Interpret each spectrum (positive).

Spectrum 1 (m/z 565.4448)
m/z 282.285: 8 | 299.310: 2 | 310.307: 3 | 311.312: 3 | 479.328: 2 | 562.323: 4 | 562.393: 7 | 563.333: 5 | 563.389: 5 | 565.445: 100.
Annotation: Best ion formula, uncertain: C32H62NaO6+. This ion alone may not settle the call. It comes off at 9.7 min.

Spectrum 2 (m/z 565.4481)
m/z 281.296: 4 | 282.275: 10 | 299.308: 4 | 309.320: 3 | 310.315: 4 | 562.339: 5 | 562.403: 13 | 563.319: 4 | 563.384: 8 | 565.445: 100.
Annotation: Unassigned. It comes off at 9.8 min.

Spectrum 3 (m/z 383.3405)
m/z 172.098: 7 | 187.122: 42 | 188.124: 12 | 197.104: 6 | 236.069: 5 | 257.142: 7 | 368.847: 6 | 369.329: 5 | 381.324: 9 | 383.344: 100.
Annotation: Best ion formula, uncertain: C26H43N2+. A better scan would help confirm this. It comes off at 9.8 min.

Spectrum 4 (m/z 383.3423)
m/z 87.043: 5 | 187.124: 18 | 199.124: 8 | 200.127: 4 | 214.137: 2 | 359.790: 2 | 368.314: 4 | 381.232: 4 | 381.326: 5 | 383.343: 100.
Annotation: Best ion formula, uncertain: C26H43N2+. A better scan would help confirm this. It comes off at 9.8 min.

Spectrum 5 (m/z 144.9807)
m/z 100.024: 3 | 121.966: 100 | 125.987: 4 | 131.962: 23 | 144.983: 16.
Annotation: Reads as inorganic or metal-containing ion. Confidence 0.65. It comes off at 9.8 min.

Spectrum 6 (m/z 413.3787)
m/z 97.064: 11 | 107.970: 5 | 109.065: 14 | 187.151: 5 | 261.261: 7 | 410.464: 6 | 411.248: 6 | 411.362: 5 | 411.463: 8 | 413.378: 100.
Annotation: Best ion formula, uncertain: C29H49O+. It comes off at 9.8 min.

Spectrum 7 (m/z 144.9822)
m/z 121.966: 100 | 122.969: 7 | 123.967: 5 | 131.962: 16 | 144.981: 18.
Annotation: Reads as inorganic or metal-containing ion. Confidence 0.80. It comes off at 9.9 min.

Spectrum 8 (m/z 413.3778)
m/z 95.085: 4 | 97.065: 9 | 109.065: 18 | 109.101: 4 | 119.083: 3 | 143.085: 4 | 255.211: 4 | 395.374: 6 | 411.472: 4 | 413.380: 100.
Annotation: Low-mass fragments fit 143.085 C11H11+, 109.101 C8H13+, 95.085 C7H11+. It comes off at 9.9 min.

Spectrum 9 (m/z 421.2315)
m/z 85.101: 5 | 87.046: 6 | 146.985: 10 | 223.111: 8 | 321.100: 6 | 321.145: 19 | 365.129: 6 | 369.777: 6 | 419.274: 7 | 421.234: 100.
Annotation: Tentatively Tri(butoxyethyl)phosphate, CCCCOCCOP(=O)(OCCOCCCC)OCCOCCCC (C18H39O7P, [M+Na]+). It comes off at 9.9 min.

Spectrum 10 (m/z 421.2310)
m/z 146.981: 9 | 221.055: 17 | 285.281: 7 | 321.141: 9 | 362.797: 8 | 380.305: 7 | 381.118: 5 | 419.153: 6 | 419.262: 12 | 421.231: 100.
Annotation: [M+Na]+ of C18H39O7P, probably Tri(butoxyethyl)phosphate, CCCCOCCOP(=O)(OCCOCCCC)OCCOCCCC. It comes off at 9.9 min.

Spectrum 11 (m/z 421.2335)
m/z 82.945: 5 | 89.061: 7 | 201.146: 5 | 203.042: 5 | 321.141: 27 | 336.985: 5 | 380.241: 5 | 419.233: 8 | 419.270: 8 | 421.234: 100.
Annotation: Best ion formula, uncertain: C18H39NaO7P+. It comes off at 9.9 min.

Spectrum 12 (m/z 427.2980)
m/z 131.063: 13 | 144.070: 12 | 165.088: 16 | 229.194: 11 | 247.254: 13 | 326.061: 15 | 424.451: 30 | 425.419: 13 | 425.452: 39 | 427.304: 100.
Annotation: Unassigned. It comes off at 9.9 min.

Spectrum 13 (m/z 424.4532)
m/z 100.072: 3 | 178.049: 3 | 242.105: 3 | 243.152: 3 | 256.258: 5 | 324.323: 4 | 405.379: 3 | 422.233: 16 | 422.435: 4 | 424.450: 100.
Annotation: Best ion formula, uncertain: C28H58NO+. A better scan would help confirm this. It comes off at 9.9 min.

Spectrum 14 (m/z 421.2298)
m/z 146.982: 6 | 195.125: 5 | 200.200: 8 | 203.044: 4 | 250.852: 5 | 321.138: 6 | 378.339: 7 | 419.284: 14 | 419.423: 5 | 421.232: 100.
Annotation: Best ion formula, uncertain: C18H39NaO7P+. A better scan would help confirm this. It comes off at 9.9 min.

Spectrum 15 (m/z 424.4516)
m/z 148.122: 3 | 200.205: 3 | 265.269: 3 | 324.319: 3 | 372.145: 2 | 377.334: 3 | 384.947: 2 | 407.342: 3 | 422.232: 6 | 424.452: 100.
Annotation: Best ion formula, uncertain: C28H58NO+. A better scan would help confirm this. It comes off at 10.0 min.

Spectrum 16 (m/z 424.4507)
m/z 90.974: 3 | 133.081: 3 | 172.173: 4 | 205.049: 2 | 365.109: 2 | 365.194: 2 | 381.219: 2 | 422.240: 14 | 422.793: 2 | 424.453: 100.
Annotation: Best ion formula, uncertain: C28H58NO+. A better scan would help confirm this. It comes off at 10.0 min.

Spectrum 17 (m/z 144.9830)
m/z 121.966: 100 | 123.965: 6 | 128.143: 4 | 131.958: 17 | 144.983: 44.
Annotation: Best ion formula, uncertain: C5H2N2NaS+. A better scan would help confirm this. Some main peaks are unassigned, so the spectrum may be mixed. It comes off at 10.0 min.

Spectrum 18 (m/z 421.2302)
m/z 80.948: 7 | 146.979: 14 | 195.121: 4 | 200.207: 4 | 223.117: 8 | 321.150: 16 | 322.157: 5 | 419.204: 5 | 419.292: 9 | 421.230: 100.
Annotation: Best ion formula, uncertain: C18H39NaO7P+. A better scan would help confirm this. It comes off at 10.0 min.

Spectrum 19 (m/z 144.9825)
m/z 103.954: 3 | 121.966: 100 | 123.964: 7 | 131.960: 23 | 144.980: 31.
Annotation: Reads as inorganic or metal-containing ion. Confidence 0.80. It comes off at 10.0 min.

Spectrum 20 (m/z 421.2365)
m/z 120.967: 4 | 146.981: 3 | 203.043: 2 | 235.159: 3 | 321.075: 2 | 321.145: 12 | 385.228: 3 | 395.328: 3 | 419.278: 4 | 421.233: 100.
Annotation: Unassigned. It comes off at 10.0 min.

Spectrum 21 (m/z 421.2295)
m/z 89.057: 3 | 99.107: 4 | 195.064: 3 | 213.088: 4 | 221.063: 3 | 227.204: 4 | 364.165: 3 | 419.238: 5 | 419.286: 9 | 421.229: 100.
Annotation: Best ion formula, uncertain: C18H39NaO7P+. A better scan would help confirm this. It comes off at 10.1 min.

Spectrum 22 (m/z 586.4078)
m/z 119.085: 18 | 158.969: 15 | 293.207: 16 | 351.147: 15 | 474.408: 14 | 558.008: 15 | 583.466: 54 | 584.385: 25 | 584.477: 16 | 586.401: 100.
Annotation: Low-mass fragments fit 119.085 C9H11+. It comes off at 10.1 min.

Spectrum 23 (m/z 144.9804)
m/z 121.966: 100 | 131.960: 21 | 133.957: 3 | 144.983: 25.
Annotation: Reads as inorganic or metal-containing ion. Confidence 0.80. It comes off at 10.1 min.

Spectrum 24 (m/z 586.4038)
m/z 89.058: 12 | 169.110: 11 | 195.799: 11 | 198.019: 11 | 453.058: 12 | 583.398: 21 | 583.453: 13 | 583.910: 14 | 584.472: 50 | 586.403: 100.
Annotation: Not annotated. It comes off at 10.1 min.

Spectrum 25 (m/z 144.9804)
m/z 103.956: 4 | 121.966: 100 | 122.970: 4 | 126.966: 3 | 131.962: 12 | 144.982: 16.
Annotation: Reads as inorganic or metal-containing ion. Confidence 0.80. It comes off at 10.1 min.

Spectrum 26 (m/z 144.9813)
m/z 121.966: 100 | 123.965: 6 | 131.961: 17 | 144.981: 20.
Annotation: Reads as inorganic or metal-containing ion. Confidence 0.80. It comes off at 10.1 min.

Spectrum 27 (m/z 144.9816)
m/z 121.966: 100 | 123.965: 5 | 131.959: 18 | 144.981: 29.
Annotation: Reads as inorganic or metal-containing ion. Confidence 0.80. It comes off at 10.1 min.

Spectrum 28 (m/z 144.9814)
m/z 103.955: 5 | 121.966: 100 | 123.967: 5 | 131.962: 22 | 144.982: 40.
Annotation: Reads as inorganic or metal-containing ion. Confidence 0.80. It comes off at 10.1 min.

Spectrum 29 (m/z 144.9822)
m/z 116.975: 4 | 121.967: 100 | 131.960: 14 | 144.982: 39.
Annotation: Reads as inorganic or metal-containing ion. Confidence 0.80. It comes off at 10.2 min.

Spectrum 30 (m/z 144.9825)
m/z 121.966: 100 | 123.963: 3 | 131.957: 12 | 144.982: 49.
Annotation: Reads as inorganic or metal-containing ion. Confidence 0.80. It comes off at 10.2 min.

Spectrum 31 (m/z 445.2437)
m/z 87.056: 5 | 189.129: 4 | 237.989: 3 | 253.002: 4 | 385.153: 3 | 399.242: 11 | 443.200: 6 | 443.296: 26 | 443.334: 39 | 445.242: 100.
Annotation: Low-mass fragments fit 87.056 C3H7N2O+. It comes off at 10.2 min.

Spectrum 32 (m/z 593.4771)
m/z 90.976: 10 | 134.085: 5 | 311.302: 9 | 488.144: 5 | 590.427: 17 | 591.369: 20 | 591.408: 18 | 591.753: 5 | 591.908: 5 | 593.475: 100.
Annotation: Best ion formula, uncertain: C36H65O6+. A better scan would help confirm this. It comes off at 10.3 min.

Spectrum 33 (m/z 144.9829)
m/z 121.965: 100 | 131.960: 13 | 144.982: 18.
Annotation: Best ion formula, uncertain: C5H2N2NaS+. A better scan would help confirm this. Some main peaks are unassigned, so the spectrum may be mixed. It comes off at 10.3 min.

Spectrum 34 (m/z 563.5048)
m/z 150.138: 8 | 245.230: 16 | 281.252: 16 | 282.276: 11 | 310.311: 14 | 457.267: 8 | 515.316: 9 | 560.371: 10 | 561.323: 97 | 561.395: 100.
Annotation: Composition C36H67O4+; not identified further. A better scan would help confirm this. Some main peaks are unassigned, so the spectrum may be mixed. It comes off at 10.3 min.

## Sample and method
Species: Homo sapiens
Instrument: maXis impact HD
Extract: 90% ethanol-water
Method: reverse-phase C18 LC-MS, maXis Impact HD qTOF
Material: stool (fecal swab)
Data set: American Gut Phase 1 - Metabolomics
Tags: human, stool, fecal, metabolome
